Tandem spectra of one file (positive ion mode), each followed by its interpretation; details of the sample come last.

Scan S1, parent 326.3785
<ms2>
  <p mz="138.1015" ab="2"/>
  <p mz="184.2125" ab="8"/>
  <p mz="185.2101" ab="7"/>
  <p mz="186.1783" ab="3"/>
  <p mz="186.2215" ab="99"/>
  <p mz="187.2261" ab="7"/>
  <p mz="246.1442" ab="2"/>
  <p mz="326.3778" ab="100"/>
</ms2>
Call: [M]+ of C22H48N; probably Didecyl-dimethylammonium, CCCCCCCCCC[N+](C)(C)CCCCCCCCCC or a near isomer. This scan alone may not settle the call. (p = 0.77). Observed at 12.4 min.
Fragment ions: 186.2215 C12H28N+ | 326.3778 C22H48N+ precursor
Possible structures for C22H48N [M]+ (probability): 0.35 Didecyl-dimethylammonium, CCCCCCCCCC[N+](C)(C)CCCCCCCCCC | 0.65 something else

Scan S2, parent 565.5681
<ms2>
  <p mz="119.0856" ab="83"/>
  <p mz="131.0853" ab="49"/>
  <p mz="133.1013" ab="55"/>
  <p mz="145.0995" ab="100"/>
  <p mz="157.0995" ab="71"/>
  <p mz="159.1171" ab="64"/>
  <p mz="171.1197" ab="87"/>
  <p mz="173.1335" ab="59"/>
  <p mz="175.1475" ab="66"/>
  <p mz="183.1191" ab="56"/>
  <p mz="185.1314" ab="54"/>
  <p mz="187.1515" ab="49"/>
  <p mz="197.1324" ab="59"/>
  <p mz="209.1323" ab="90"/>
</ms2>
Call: Tentative composition C36H73N2O2+. This scan alone may not settle the call. Observed at 9.8 min.

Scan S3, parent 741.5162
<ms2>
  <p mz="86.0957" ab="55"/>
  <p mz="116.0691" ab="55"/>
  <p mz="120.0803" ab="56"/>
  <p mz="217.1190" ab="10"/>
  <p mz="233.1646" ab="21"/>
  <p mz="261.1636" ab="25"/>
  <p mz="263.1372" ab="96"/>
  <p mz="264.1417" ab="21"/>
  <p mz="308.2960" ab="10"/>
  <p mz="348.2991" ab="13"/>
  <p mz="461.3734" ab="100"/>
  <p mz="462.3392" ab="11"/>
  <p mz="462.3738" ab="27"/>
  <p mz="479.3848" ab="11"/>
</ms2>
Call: Likely formula C42H68N4O7 ([M+H]+, ion C42H69N4O7+). (p = 0.87). Observed at 8.3 min.
Fragment ions: 86.0957 C5H12N+ | 120.0803 C8H10N+ | 217.1190 C9H17N2O4+ | 233.1646 C14H21N2O+ | 261.1636 C20H21+ | 308.2960 C20H38NO+ | 461.3734 C28H49N2O3+ | 462.3392 C31H44NO2+ | 479.3848 C28H51N2O4+

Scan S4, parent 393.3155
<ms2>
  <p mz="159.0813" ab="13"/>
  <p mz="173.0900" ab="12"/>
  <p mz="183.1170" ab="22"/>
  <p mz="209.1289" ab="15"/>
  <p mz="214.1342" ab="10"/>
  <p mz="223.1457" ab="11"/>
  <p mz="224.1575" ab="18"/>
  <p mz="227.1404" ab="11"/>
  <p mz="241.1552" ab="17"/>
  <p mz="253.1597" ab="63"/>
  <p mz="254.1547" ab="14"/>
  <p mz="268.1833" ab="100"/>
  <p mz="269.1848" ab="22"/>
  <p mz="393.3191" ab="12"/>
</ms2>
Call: Tentative composition C28H41O+. This scan alone may not settle the call. (p = 0.88). Observed at 10.2 min.
Fragment ions: 159.0813 C11H11O+ | 183.1170 C14H15+ | 214.1342 C15H18O+• | 224.1575 C17H20+• | 253.1597 C18H21O+ | 268.1833 C19H24O+• | 393.3191 C28H41O+ precursor
Possible structures for C28H40O [M+H]+ (probability): 0.33 Ergosta-4,6,8(14),22-tetraen-3-one, CC(C)C(C)C=CC(C)C1CCC2=C3C=CC4=CC(=O)CCC4(C)C3CCC21C | 0.67 something else

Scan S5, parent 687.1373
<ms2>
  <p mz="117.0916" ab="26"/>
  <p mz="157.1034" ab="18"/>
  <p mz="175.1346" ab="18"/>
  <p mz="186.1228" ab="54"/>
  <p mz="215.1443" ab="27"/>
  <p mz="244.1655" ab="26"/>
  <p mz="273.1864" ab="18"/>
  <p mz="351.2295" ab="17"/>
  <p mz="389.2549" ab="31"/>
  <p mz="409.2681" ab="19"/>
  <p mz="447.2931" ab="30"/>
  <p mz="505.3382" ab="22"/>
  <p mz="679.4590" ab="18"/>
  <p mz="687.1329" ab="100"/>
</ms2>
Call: Fragments with one fitting formula: 117.0916 C6H13O2+. Formula: undetermined. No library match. Observed at 12.3 min.

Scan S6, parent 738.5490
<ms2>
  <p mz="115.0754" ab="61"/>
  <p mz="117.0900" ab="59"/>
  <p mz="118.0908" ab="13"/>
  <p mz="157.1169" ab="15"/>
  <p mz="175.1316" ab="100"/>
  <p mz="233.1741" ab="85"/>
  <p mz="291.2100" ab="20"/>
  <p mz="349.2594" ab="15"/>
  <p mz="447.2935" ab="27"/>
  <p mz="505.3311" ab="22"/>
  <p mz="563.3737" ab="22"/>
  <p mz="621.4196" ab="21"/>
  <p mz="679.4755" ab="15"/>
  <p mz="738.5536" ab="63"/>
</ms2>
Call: Tentative composition C40H77NNaO9+. Another ion of the same compound would help confirm this. (p = 0.85). Observed at 10.3 min.
Fragment ions: 115.0754 C6H11O2+ | 233.1741 C12H25O4+ | 349.2594 C18H37O6+ | 679.4755 C37H68NaO9+ loss of C3H9N | 738.5536 C40H77NNaO9+ precursor

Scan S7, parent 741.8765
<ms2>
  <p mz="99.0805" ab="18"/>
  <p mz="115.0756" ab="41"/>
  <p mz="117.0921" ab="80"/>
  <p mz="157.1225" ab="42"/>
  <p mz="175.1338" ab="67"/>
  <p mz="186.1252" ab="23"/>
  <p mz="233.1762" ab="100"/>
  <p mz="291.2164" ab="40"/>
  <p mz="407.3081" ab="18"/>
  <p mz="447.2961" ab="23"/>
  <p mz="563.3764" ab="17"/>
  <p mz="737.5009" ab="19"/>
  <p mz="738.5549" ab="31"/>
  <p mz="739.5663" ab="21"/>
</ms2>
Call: Fragments with one fitting formula: 117.0921 C6H13O2+. Formula: undetermined. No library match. Observed at 10.3 min.

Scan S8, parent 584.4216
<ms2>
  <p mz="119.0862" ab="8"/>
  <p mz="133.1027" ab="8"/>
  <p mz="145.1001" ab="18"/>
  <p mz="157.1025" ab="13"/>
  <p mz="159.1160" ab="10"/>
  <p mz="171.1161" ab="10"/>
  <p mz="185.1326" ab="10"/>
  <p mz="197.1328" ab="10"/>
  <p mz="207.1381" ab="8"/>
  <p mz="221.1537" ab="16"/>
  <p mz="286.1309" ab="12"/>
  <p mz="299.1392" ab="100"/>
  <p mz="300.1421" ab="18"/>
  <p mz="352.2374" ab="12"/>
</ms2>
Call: Fragments with one fitting formula: 119.0862 C9H11+. Formula: undetermined. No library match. Observed at 9.2 min.

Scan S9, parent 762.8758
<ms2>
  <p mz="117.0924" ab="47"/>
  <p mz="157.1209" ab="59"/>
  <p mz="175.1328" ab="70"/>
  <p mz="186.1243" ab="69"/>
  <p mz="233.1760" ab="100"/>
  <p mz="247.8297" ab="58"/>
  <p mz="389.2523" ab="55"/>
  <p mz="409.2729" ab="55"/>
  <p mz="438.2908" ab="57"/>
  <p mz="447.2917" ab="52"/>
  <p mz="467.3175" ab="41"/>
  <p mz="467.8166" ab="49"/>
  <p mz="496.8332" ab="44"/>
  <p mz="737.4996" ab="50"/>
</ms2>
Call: Formula: undetermined. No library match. Observed at 11.5 min.

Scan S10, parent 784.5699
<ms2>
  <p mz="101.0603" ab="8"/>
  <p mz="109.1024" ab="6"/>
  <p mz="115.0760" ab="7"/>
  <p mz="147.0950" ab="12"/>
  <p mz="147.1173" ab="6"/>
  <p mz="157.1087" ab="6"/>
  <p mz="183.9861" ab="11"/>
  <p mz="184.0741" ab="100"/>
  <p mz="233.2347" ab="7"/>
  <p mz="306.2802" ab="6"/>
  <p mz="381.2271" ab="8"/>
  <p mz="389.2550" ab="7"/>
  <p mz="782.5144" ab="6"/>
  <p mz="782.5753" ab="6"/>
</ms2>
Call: Fragments with one fitting formula: 147.1173 C11H15+, 115.0760 C6H11O2+, 101.0603 C5H9O2+. Formula: undetermined. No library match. Observed at 9.6 min.

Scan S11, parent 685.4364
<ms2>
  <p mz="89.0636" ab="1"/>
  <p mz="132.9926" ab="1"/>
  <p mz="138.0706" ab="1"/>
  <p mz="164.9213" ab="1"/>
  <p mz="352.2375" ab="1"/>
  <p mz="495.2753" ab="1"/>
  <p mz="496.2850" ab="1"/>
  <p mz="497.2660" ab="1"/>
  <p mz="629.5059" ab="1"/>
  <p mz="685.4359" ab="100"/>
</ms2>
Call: Tentative composition C42H63NaO4P+. Another ion of the same compound would help confirm this. Observed at 11.7 min.

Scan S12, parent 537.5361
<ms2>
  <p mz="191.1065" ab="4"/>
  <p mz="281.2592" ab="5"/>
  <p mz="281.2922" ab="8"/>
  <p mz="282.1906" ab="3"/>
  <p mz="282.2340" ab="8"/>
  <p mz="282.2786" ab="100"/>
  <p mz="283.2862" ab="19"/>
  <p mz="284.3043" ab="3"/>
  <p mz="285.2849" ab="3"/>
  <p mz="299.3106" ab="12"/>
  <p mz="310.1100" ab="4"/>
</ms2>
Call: Tentatively N-[2-(hexadecanoylamino)ethyl]hexadecanamide, CCCCCCCCCCCCCCCC(=O)NCCNC(=O)CCCCCCCCCCCCCCC or a related isomer (C34H68N2O2, [M+H]+). Class: Fatty Acyls. (p = 0.66). Observed at 10.1 min.
Fragment ions: 281.2592 C17H33N2O+ | 282.2786 C18H36NO+
Possible structures for C34H68N2O2 [M+H]+ (probability): 0.66 N-[2-(hexadecanoylamino)ethyl]hexadecanamide, CCCCCCCCCCCCCCCC(=O)NCCNC(=O)CCCCCCCCCCCCCCC | 0.34 something else

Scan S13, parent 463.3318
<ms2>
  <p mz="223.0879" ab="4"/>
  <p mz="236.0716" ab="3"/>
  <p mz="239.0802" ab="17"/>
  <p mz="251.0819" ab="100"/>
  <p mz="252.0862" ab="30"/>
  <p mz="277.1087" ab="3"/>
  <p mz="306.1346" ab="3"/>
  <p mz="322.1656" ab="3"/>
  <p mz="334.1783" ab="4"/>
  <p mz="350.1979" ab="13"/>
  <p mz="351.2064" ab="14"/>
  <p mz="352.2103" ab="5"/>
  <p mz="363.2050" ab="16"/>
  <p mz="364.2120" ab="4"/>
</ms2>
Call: Tentatively 1,4-bis(octylamino)anthracene-9,10-dione, CCCCCCCCNc1ccc(NCCCCCCCC)c2c1C(=O)c1ccccc1C2=O or a related isomer (C30H42N2O2, [M+H]+). (p = 0.52). Observed at 10.6 min.
Fragment ions: 223.0879 C14H11N2O+ | 239.0802 C14H11N2O2+ | 251.0819 C15H11N2O2+ | 350.1979 C22H26N2O2+• | 351.2064 C22H27N2O2+ | 363.2050 C23H27N2O2+
Possible structures for C30H42N2O2 [M+H]+ (probability): 0.30 1,4-bis(2-ethylhexylamino)anthracene-9,10-dione, CCCCC(CC)CNc1ccc(NCC(CC)CCCC)c2c1C(=O)c1ccccc1C2=O | 0.15 1,4-bis(octylamino)anthracene-9,10-dione, CCCCCCCCNc1ccc(NCCCCCCCC)c2c1C(=O)c1ccccc1C2=O | 0.55 something else

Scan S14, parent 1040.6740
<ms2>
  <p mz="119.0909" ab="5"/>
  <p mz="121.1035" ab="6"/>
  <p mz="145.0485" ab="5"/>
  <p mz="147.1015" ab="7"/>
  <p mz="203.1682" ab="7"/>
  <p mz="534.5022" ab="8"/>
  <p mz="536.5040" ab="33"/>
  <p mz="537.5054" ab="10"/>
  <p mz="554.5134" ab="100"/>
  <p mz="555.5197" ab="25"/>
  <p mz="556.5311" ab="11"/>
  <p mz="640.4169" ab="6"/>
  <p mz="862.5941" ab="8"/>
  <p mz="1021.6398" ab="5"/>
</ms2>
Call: Tentative composition C52H98NO19+. Some main peaks are unassigned, so the spectrum may be mixed. Observed at 9.2 min.

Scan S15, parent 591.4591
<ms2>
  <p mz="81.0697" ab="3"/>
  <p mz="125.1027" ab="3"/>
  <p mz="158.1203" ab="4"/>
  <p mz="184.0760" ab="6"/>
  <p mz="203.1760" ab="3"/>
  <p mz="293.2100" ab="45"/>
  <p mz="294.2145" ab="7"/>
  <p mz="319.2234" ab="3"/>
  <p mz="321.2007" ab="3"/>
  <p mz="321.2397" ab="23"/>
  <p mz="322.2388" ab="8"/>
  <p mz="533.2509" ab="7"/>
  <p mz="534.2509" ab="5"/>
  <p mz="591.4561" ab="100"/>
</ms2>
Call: Tentative composition C34H64NaO6+. This scan alone may not settle the call. (p = 0.73). Observed at 8.5 min.
Fragment ions: 81.0697 C6H9+ | 319.2234 C18H32NaO3+ | 321.2397 C18H34NaO3+ | 591.4561 C34H64NaO6+ precursor

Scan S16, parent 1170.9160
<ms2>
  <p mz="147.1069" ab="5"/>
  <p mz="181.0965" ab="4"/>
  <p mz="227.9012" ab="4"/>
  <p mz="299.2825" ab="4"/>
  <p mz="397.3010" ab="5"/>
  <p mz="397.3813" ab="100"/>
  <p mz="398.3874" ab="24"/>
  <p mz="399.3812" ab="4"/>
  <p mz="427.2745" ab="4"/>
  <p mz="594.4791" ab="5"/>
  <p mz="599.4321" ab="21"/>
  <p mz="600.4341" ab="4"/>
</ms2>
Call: Tentative composition C70H124NO12+. Another ion of the same compound would help confirm this. (p = 0.73). Observed at 9.5 min.
Fragment ions: 397.3813 C29H49+ | 399.3812 C25H51O3+

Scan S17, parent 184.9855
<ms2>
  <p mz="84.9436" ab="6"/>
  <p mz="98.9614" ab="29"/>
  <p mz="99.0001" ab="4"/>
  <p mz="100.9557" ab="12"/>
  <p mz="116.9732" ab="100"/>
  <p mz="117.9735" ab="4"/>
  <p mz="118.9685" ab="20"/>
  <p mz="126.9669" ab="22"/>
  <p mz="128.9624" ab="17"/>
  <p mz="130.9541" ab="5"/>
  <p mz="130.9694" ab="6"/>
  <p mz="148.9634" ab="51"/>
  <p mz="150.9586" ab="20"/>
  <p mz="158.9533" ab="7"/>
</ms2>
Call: Reads as inorganic or metal-containing ion. (p = 0.80). Observed at 13.7 min.

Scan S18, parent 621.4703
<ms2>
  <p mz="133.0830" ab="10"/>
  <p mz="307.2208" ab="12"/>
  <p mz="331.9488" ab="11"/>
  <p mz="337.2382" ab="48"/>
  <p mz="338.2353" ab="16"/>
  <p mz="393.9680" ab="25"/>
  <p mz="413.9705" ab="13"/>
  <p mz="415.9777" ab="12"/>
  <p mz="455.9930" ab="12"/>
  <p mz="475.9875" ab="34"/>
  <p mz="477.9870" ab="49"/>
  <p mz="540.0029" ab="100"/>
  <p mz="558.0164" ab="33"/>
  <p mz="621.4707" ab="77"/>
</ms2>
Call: Tentative composition C35H66NaO7+. This scan alone may not settle the call. Some main peaks are unassigned, so the spectrum may be mixed. Observed at 8.4 min.

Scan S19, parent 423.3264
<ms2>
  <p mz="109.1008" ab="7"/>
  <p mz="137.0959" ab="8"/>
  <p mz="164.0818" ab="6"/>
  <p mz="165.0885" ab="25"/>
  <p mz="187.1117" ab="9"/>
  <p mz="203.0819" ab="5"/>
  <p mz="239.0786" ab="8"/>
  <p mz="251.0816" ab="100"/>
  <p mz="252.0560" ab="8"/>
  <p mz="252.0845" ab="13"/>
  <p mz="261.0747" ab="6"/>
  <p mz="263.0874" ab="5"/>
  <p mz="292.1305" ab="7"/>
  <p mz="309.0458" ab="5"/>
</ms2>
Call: Ion formula C29H43O2+; adduct and structure open. This scan alone may not settle the call. Some main peaks are unassigned, so the spectrum may be mixed. Observed at 9.9 min.

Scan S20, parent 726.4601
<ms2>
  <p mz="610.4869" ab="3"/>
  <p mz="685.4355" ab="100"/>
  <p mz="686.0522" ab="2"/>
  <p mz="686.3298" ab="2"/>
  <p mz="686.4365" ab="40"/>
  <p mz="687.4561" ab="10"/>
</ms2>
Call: Formula candidates: C35H68NO14+, score 0.14. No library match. Observed at 11.8 min.

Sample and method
Organism or sample type: Mus musculus
Mass spectrometer: maXis
Study design: Mouse fecal samples were collected longitudinally before and after antibiotic treatment, with mice gavaged with different bile acids. The design follows each mouse over time: pre-antibiotic, during treatment, and recovery.
Preparation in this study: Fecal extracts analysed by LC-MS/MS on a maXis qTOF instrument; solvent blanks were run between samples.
Sample: time: week 2, t=0; method: maXis qTOF, LC-MS/MS; treatment: antibiotics (ampicillin, vancomycin, neomycin, metronidazole) and bile acid gavage; material: feces
Project: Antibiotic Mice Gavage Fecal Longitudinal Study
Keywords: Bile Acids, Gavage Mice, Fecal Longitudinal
